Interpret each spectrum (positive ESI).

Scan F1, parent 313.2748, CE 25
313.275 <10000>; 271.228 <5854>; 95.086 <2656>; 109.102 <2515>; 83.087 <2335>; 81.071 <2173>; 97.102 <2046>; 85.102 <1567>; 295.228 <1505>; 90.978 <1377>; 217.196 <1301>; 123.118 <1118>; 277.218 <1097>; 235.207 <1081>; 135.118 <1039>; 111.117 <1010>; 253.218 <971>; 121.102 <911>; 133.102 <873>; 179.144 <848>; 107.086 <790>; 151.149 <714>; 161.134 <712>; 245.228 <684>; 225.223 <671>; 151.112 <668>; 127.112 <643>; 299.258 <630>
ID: Composition C19H37O3+; not identified further. May be an in-source fragment. It comes off at 15.5 min.
Fragment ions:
- 313.275: C19H37O3+ (precursor)
- 253.218: C16H29O2+ (C3H8O lost)
- 245.228: C18H29+ (CH8O3 lost)
- 235.207: C16H27O+ (C3H10O2 lost)
- 225.223: C15H29O+ (C4H8O2 lost)
- 217.196: C16H25+ (C3H12O3 lost)
- 161.134: C12H17+
- 151.149: C11H19+
- 151.112: C10H15O+
- 135.118: C10H15+
- 133.102: C10H13+
- 127.112: C8H15O+
- 123.118: C9H15+
- 121.102: C9H13+
- 111.117: C8H15+
- 109.102: C8H13+
- 107.086: C8H11+
- 97.102: C7H13+
- 95.086: C7H11+
- 85.102: C6H13+
- 83.087: C6H11+
- 81.071: C6H9+

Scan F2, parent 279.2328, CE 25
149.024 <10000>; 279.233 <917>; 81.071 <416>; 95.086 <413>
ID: Composition C18H31O2+; not identified further. Much of the strong signal is not assigned to this ion. The spectrum may be mixed. It comes off at 15.5 min.

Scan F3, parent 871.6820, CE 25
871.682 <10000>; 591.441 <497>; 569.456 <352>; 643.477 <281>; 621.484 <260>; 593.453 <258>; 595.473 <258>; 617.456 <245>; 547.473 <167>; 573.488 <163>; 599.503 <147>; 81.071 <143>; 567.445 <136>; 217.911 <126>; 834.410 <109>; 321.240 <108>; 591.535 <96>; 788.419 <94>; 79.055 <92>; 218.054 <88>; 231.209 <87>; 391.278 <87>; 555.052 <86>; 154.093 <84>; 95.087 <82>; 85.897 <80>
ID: Tentative composition C55H92NaO6+. It comes off at 15.6 min.

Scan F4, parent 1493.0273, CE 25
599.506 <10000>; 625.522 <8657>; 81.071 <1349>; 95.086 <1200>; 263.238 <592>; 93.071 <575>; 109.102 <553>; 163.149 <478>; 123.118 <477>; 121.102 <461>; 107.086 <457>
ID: Tentative composition C83H148NO17P2+. Much of the strong signal is not assigned to this ion. It comes off at 15.6 min.

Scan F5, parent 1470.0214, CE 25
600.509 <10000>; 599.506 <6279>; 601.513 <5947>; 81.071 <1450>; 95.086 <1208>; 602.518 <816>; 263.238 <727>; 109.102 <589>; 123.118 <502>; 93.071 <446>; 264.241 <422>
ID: Fragments with one fitting formula: 123.118 C9H15+, 109.102 C8H13+, 95.086 C7H11+, 81.071 C6H9+. It comes off at 15.5 min.

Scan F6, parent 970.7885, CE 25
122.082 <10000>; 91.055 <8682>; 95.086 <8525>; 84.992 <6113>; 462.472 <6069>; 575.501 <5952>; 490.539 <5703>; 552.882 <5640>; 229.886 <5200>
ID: Composition C63H104NO6+; not identified further. Class: Glycerolipids. This scan alone may not settle the call. It comes off at 15.5 min.
Fragment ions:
- 490.539: C34H68N+
- 462.472: C31H60NO+
- 95.086: C7H11+
- 91.055: C7H7+
- 84.992: C3HO3+

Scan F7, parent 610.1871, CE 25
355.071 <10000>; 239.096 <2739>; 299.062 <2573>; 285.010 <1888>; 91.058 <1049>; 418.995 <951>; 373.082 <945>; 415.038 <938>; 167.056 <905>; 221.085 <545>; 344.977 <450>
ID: Likely siloxane background ion. It comes off at 15.5 min.

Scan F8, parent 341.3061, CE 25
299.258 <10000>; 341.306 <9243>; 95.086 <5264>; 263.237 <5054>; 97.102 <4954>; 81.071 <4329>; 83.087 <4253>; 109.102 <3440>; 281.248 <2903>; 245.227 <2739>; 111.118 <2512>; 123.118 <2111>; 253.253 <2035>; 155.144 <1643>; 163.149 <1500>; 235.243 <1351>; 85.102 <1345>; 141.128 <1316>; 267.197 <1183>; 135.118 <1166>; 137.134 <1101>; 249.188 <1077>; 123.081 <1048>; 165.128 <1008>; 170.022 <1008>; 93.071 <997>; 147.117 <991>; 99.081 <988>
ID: Composition C21H41O3+; not identified further. May be an in-source fragment. It comes off at 15.5 min.
Fragment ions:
- 341.306: C21H41O3+ (precursor)
- 165.128: C11H17O+
- 163.149: C12H19+
- 155.144: C10H19O+
- 147.117: C11H15+
- 141.128: C9H17O+
- 137.134: C10H17+
- 135.118: C10H15+
- 123.118: C9H15+
- 123.081: C8H11O+
- 111.118: C8H15+
- 109.102: C8H13+
- 99.081: C6H11O+
- 97.102: C7H13+
- 95.086: C7H11+
- 93.071: C7H9+
- 85.102: C6H13+
- 83.087: C6H11+
- 81.071: C6H9+

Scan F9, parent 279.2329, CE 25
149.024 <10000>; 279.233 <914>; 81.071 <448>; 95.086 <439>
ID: Composition C18H31O2+; not identified further. Much of the strong signal is not assigned to this ion. The spectrum may be mixed. It comes off at 15.6 min.

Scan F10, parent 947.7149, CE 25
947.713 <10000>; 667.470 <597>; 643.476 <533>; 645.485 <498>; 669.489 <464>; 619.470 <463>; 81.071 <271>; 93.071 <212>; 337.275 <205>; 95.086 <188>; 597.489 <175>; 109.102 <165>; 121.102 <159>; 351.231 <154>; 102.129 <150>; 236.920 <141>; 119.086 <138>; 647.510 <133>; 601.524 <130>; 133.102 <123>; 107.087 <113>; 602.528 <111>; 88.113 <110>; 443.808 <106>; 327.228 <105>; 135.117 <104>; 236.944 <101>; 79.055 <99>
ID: Composition C61H96NaO6+; not identified further. Class: Glycerolipids. This scan alone may not settle the call. It comes off at 15.5 min.
Fragment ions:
- 947.713: C61H96NaO6+ (precursor)
- 669.489: C43H66NaO4+
- 647.510: C43H67O4+
- 601.524: C39H69O4+
- 597.489: C37H66NaO4+
- 351.231: C22H32NaO2+
- 337.275: C19H38NaO3+
- 133.102: C10H13+
- 121.102: C9H13+
- 119.086: C9H11+
- 109.102: C8H13+
- 107.087: C8H11+
- 95.086: C7H11+
- 93.071: C7H9+
- 81.071: C6H9+
- 79.055: C6H7+

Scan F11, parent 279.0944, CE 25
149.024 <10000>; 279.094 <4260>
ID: Tentative composition C18H16OP+. This scan alone may not settle the call. Much of the strong signal is not assigned to this ion. The spectrum may be mixed. It comes off at 15.5 min.

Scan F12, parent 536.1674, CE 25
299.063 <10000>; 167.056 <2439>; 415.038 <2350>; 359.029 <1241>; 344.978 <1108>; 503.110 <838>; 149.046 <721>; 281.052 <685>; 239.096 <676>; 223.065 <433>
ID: Likely siloxane background ion. It comes off at 15.5 min.

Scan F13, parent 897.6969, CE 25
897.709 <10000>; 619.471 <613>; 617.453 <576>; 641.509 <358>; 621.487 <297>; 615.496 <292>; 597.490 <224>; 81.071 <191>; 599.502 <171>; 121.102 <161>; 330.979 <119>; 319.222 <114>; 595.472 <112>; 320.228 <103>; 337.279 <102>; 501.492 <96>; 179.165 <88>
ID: Composition C57H94NaO6+; not identified further. This scan alone may not settle the call. It comes off at 15.5 min.

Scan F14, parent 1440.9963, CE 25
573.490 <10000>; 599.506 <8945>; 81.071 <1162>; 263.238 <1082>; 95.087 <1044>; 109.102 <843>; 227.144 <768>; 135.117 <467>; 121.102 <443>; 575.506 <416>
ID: Tentative composition C79H144NO17P2+. Much of the strong signal is not assigned to this ion. It comes off at 15.5 min.

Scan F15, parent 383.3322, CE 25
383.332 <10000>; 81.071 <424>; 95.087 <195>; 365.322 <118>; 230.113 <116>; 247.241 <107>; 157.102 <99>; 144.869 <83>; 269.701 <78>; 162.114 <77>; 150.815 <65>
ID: Tentatively 3,5-cholestadien-7-one, CC(C)CCCC(C)C1CCC2C3C(=O)C=C4C=CCCC4(C)C3CCC12C or a related isomer (C27H42O, [M+H]+). This scan alone may not settle the call. It comes off at 15.6 min.
Fragment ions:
- 383.332: C27H43O+ (precursor)
- 365.322: C27H41+ (H2O lost)
- 157.102: C12H13+
- 95.087: C7H11+
- 81.071: C6H9+

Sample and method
Sample origin: Mus musculus
Acquired on: Thermo Q Exactive Plus Orbitrap
Material: liver
Treatment: high-fat diet
Time: 16 weeks
Method: positive mode, reversed phase C18
Genotype: wild type
Run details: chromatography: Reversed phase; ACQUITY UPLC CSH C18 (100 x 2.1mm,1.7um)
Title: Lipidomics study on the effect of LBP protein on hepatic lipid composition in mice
